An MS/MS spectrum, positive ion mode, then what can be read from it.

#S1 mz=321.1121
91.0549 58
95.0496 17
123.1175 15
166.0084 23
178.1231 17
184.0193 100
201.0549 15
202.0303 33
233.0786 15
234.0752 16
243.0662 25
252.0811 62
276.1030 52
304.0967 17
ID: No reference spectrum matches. No formula scored well. Neutral losses: C6H6 to 243.0662. Small ions: 123.1175 C9H15+, 95.0496 C6H7O+, 91.0549 C7H7+. Commonly read as 91.0549 (benzyl or tropylium), though other structures fit. RT 11.9 min.

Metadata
Source given for the study: cereal vinegar sediment (food)
Mass spectrometer: Q Exactive HF-X
Preparation in this study: 100 mg sediment extracted with 80% methanol containing 2-chlorophenylalanine, bead grinding, ultrasonication, centrifugation, 0.22 um filtration. Vanquish UHPLC, HSS T3 column, Q Exactive HF-X, positive mode, DDA HCD.
Extract: 80% methanol
Material: cereal vinegar sediment
Method: positive mode, HSS T3, Q Exactive HF-X
Study: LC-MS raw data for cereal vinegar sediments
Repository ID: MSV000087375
